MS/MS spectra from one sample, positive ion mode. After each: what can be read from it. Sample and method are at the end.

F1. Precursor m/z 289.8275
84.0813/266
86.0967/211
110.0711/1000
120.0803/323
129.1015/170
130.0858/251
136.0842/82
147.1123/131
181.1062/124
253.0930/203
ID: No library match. No confident formula. Retention time: 181 s.

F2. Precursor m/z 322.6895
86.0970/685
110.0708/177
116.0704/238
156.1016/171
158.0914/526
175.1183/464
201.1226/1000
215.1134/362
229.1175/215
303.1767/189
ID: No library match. No confident formula. Small ions: 116.0704 C5H10NO2+, 110.0708 C5H8N3+. Commonly read as 110.0708 (histidine immonium), though other structures fit. Retention time: 181 s.

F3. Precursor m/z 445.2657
86.0970/734
102.0550/158 "C4H8NO2+"
129.1017/146
187.1075/257 "C8H15N2O3+"
197.1272/223 "C10H17N2O2+"
201.1224/169 "C9H17N2O3+"
203.1381/282 "C9H19N2O3+"
215.1383/1000 "C10H19N2O3+"
229.1174/193 "C10H17N2O4+"
243.1328/594 "C11H19N2O4+"
ID: Ion C20H37N4O7+, likely [M+H]+ of C20H36N4O7; structure open. (p = 0.83). Retention time: 182 s.

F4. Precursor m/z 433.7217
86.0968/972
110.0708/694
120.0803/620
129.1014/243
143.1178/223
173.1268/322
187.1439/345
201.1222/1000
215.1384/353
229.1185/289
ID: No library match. No confident formula. Small ions: 110.0708 C5H8N3+. Commonly read as 110.0708 (histidine immonium), though other structures fit. Retention time: 182 s.

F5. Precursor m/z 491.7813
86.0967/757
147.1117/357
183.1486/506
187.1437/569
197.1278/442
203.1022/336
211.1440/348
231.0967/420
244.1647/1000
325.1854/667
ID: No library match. No confident formula. Retention time: 183 s.

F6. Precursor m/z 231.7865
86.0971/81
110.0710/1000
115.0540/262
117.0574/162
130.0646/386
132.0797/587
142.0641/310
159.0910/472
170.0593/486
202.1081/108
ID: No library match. No confident formula. Retention time: 186 s.

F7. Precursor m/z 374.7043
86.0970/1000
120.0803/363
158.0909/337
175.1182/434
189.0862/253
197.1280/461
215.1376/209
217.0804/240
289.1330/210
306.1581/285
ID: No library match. No confident formula. Small ions: 158.0909 C6H12N3O2+. Retention time: 187 s.

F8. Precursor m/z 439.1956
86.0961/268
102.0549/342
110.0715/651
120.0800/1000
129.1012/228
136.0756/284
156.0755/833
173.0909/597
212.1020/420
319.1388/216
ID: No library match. Tentative formulas, best first: C23H27N4O5+ (score 0.64, explains 87%). If right, neutral C23H26N4O5, [M+H]+. Under C23H27N4O5+: fragment formulas: 319.1388 C15H19N4O4+, 212.1020 C9H14N3O3+, 173.0909 C7H13N2O3+, 156.0755 C6H10N3O2+, 136.0756 C8H10NO+, 110.0715 C5H8N3+, 102.0549 C4H8NO2+, 86.0961 C5H12N+. Retention time: 187 s.

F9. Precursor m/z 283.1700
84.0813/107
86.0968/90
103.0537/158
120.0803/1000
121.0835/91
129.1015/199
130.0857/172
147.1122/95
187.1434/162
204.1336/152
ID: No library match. No confident formula. Small ions: 103.0537 C8H7+. Retention time: 188 s.

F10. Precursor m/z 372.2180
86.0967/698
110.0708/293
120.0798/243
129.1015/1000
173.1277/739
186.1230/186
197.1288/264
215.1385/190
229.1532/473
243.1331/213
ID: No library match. No confident formula. Small ions: 110.0708 C5H8N3+. Commonly read as 110.0708 (histidine immonium), though other structures fit. Retention time: 190 s.

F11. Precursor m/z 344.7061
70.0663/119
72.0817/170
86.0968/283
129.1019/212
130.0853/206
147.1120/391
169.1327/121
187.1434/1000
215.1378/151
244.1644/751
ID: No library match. No confident formula. Small ions: 130.0853 C6H12NO2+. Retention time: 191 s.

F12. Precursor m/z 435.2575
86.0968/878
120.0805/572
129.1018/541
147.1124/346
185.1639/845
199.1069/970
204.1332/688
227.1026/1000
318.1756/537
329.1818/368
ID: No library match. No confident formula. Retention time: 194 s.

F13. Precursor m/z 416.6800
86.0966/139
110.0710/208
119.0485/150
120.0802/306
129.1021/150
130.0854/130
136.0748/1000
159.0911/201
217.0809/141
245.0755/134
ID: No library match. No confident formula. Small ions: 159.0911 C10H11N2+, 136.0748 C8H10NO+, 130.0854 C6H12NO2+, 86.0966 C5H12N+. Commonly read as 159.0911 (tryptophan immonium), 136.0748 (tyrosine immonium), though other structures fit. Retention time: 195 s.

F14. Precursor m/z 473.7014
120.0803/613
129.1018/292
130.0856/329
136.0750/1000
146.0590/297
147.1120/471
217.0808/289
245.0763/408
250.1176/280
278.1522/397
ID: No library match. No confident formula. Small ions: 136.0750 C8H10NO+, 130.0856 C6H12NO2+. Commonly read as 136.0750 (tyrosine immonium), though other structures fit. Retention time: 199 s.

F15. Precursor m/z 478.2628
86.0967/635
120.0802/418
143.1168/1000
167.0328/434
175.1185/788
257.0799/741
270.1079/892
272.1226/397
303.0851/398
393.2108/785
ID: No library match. No confident formula. Retention time: 201 s.

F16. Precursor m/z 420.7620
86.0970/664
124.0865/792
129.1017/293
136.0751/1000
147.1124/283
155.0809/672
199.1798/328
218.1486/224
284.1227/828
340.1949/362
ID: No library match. No confident formula. Small ions: 155.0809 C7H11N2O2+, 136.0751 C8H10NO+, 124.0865 C6H10N3+. Commonly read as 136.0751 (tyrosine immonium), though other structures fit. Retention time: 202 s.

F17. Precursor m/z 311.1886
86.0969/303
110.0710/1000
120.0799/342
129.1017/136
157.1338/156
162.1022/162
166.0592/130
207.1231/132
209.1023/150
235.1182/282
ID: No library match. No confident formula. Retention time: 203 s.

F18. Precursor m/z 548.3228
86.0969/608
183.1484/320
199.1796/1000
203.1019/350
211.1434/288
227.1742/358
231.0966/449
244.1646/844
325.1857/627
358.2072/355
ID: Tentative composition C27H50NO8S+. This spectrum alone may not be enough to confirm it. Some main peaks are unassigned, so the spectrum may be mixed. Retention time: 204 s.

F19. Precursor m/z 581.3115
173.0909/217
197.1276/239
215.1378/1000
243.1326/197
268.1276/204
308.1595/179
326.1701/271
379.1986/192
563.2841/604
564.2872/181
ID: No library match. No confident formula. Small ions: 173.0909 C7H13N2O3+. Retention time: 205 s.

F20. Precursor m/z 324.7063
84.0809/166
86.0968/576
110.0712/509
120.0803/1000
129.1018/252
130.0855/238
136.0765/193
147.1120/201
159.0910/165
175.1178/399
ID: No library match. No confident formula. Small ions: 84.0809 C5H10N+. Commonly read as 84.0809 (lysine or pipecolate immonium), though other structures fit. Retention time: 207 s.

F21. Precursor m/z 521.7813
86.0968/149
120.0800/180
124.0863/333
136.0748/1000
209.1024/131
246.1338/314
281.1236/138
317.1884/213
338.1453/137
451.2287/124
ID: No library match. No confident formula. Small ions: 136.0748 C8H10NO+, 124.0863 C6H10N3+. Commonly read as 136.0748 (tyrosine immonium), though other structures fit. Retention time: 207 s.

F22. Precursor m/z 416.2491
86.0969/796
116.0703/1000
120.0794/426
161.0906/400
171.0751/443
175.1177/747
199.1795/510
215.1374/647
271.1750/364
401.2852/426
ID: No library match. No confident formula. Small ions: 171.0751 C7H11N2O3+, 161.0906 C6H13N2O3+, 116.0703 C5H10NO2+. Retention time: 211 s.

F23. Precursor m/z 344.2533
72.0814/58
86.0967/1000 "C5H12N+"
110.0703/190 "C5H8N3+"
120.0806/130
129.1017/89
159.0915/57 "C10H11N2+"
175.1179/55
185.1646/94 "C10H21N2O+"
199.1791/383 "C11H23N2O+"
231.1689/187 "C11H23N2O3+"
ID: Tentatively Leu-Ile-Val, CCC(C)C(NC(=O)C(N)CC(C)C)C(=O)NC(C(=O)O)C(C)C or a related isomer (C17H33N3O4, [M+H]+). (p = 0.51). Retention time: 211 s.

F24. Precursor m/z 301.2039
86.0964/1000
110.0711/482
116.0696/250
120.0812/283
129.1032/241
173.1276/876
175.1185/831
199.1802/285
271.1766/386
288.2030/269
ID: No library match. No confident formula. Small ions: 86.0964 C5H12N+. Commonly read as 86.0964 (leucine or isoleucine immonium), though other structures fit. Retention time: 213 s.

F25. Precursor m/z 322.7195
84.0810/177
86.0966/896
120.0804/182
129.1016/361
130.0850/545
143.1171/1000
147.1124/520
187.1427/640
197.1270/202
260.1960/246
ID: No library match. No confident formula. Small ions: 86.0966 C5H12N+, 84.0810 C5H10N+. Commonly read as 86.0966 (leucine or isoleucine immonium), 84.0810 (lysine or pipecolate immonium), though other structures fit. Retention time: 215 s.

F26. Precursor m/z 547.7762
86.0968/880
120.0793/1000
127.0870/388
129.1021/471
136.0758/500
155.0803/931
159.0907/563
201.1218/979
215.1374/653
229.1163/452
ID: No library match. No confident formula. Small ions: 159.0907 C10H11N2+. Commonly read as 159.0907 (tryptophan immonium), though other structures fit. Retention time: 216 s.

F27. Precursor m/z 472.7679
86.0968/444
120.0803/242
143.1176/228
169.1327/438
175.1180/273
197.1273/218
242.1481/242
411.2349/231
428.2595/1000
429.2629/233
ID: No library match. No confident formula. Small ions: 169.1327 C9H17N2O+, 143.1176 C7H15N2O+. Retention time: 219 s.

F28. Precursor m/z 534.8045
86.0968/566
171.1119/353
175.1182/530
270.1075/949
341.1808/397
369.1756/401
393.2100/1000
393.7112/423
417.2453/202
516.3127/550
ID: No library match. No confident formula. Small ions: 171.1119 C8H15N2O2+. Retention time: 222 s.

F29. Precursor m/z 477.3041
86.0969/378 "C5H12N+"
126.0213/1000
147.1136/260
155.0811/379 "C7H11N2O2+"
161.1312/239 "C12H17+"
199.1797/616 "C11H23N2O+"
227.1754/347
284.1232/659 "C12H18N3O5+"
337.2509/630
462.2656/448
ID: Tentative composition C25H41N4O5+. This scan alone may not settle the call. (p = 0.70). Retention time: 231 s.

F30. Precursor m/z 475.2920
120.0797/252
126.0215/1000
147.1143/233
159.1161/258 "C12H15+"
161.1323/250 "C12H17+"
183.1468/225
211.1431/205 "C11H19N2O2+"
319.2422/265
337.2510/627
462.2663/280
ID: Ion C25H39N4O5+, likely [M+H]+ of C25H38N4O5; structure open. This scan alone may not settle the call. (p = 0.77). Retention time: 234 s.

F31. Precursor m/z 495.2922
126.0211/1000
159.1157/194 "C12H15+"
161.1321/146 "C12H17+"
199.1461/118 "C15H19+"
208.0623/122
319.2408/171
337.2516/467
355.2616/309 "C22H38KN+•"
462.2654/252
480.2779/271
ID: Ion C23H44KN4O5+, likely [M+K]+ of C23H44N4O5; structure open. This ion alone may not settle the call. (p = 0.87). Retention time: 234 s.

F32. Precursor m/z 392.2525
72.0827/58
86.0973/118
120.0799/1000
143.1159/47
157.0973/51
167.0815/48 "C8H11N2O2+"
199.1777/60
233.1611/123
245.1848/106 "C12H25N2O3+"
280.1626/50
ID: Tentatively Phe-Leu-Ile, CCC(C)C(NC(=O)C(CC(C)C)NC(=O)C(N)Cc1ccccc1)C(=O)O or a related isomer (C21H33N3O4, [M+H]+). Class: Polypeptides. (p = 0.52). Retention time: 237 s.

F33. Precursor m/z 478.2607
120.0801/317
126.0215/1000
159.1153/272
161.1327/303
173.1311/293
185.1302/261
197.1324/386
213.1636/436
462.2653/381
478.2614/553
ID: Ion C26H40NO5S+, likely [M+H-2H2O]+ of C26H43NO7S; structure open. Retention time: 244 s.

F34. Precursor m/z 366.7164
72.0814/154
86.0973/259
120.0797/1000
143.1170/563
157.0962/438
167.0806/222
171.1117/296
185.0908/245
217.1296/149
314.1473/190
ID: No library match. No confident formula. Small ions: 157.0962 C7H13N2O2+, 143.1170 C7H15N2O+. Retention time: 246 s.

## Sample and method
Sample origin: Mus musculus
MS platform: impact
Method: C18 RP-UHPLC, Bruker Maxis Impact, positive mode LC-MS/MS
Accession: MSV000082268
